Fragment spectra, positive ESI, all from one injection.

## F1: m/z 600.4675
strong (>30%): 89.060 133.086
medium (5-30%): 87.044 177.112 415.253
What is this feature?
Likely Polidocanol, CCCCCCCCCCCCOCCOCCOCCOCCOCCOCCOCCOCCOCCO or a close isomer (C30H62O10, [M+NH4]+). Class: Organooxygen compounds. (p = 0.86). It comes off at 6.7 min.
Annotated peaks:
- 87.044 C4H7O2+
- 89.060 C4H9O2+
- 133.086 C6H13O3+
- 177.112 C8H17O4+
- 415.253 C18H39O10+
Chance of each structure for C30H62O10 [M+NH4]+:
- Polidocanol, CCCCCCCCCCCCOCCOCCOCCOCCOCCOCCOCCOCCOCCO, p=86%
- none of these, p=14%

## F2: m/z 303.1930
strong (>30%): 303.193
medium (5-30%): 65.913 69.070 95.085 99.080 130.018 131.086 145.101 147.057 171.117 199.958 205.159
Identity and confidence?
C17H28NaO3+; most likely C17H28O3 as [M+Na]+. No structure assigned. This scan alone may not settle the call. (p = 0.72). It comes off at 6.8 min.
Annotated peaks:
- 69.070 C5H9+
- 95.085 C7H11+
- 99.080 C6H11O+
- 131.086 C10H11+
- 145.101 C11H13+
- 205.159 C14H21O+ loss of C3H7NaO2
- 303.193 C17H28NaO3+ (precursor)

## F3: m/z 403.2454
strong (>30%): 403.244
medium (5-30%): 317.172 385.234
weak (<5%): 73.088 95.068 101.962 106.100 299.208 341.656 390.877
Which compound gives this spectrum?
C22H36NaO5+; most likely C22H36O5 as [M+Na]+. No structure assigned. (p = 0.86). It comes off at 6.9 min.
Annotated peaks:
- 317.172 C17H26NaO4+ loss of C5H10O
- 385.234 C22H34NaO4+ loss of H2O
- 403.244 C22H36NaO5+ (precursor)
Chance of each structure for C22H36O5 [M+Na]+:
- Limaprost, CCCCC(C)CC(O)C=CC1C(O)CC(=O)C1CCCCC=CC(=O)O, p=33%
- CCCCCC(O)C=CC1C(CC=CCCCC(=O)O)C(=O)C(C)(C)C1O, p=6%
- 20-ethyl Prostaglandin E2, CCCCCCCC(O)C=CC1C(O)CC(=O)C1CC=CCCCC(=O)O, p=4%
- none of these, p=57%

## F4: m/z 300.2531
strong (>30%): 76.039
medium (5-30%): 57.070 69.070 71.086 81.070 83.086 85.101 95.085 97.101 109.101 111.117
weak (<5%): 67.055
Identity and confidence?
C17H34NO3+; most likely C17H33NO3 as [M+H]+. No structure assigned. Class: Carboxylic acids and derivatives. (p = 0.99). It comes off at 6.9 min.
Annotated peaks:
- 57.070 C4H9+
- 67.055 C5H7+
- 69.070 C5H9+
- 71.086 C5H11+
- 76.039 C2H6NO2+
- 81.070 C6H9+
- 83.086 C6H11+
- 85.101 C6H13+
- 95.085 C7H11+
- 97.101 C7H13+
- 109.101 C8H13+
- 111.117 C8H15+
Chance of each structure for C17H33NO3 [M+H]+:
- Gly-C15:0, CCCCCCCCCCCCCCC(=O)NCC(=O)O, p=30%
- propan-2-yl 2-(dodecanoylamino)acetate, CCCCCCCCCCCC(=O)NCC(=O)OC(C)C, p=4%
- none of these, p=66%

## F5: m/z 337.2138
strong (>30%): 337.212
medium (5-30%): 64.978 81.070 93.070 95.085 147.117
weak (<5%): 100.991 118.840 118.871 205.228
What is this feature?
The ion is C21H30NaO2+. Another ion of the same compound would help confirm this. It comes off at 6.9 min.

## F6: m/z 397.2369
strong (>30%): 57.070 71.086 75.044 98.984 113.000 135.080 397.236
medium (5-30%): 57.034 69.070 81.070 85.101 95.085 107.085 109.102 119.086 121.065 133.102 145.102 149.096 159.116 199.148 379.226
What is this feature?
The ion is C25H33O4+. This scan alone may not settle the call. (p = 0.98). It comes off at 7.0 min.
Annotated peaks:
- 57.034 C3H5O+
- 57.070 C4H9+
- 69.070 C5H9+
- 71.086 C5H11+
- 75.044 C3H7O2+
- 81.070 C6H9+
- 85.101 C6H13+
- 95.085 C7H11+
- 107.085 C8H11+
- 109.102 C8H13+
- 119.086 C9H11+
- 121.065 C8H9O+
- 133.102 C10H13+
- 135.080 C9H11O+
- 145.102 C11H13+
- 149.096 C10H13O+
- 159.116 C12H15+
- 199.148 C15H19+
- 379.226 C25H31O3+ loss of H2O
- 397.236 C25H33O4+ (precursor)

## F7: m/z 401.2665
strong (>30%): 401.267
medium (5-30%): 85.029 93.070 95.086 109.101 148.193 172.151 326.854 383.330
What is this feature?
The ion is C23H38NaO4+. Another ion of the same compound would help confirm this. It comes off at 7.0 min.

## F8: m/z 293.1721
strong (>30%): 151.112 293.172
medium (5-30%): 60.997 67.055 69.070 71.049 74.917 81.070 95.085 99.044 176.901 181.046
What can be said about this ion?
Ion formula probably C15H26NaO4+. This scan alone may not settle the call. (p = 0.90). It comes off at 7.0 min.
Annotated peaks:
- 67.055 C5H7+
- 69.070 C5H9+
- 71.049 C4H7O+
- 81.070 C6H9+
- 95.085 C7H11+
- 99.044 C5H7O2+
- 151.112 C10H15O+
- 181.046 C7H10NaO4+
- 293.172 C15H26NaO4+ (precursor)

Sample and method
Source given for the study: environmental samples
Instrument: Q Exactive
Method: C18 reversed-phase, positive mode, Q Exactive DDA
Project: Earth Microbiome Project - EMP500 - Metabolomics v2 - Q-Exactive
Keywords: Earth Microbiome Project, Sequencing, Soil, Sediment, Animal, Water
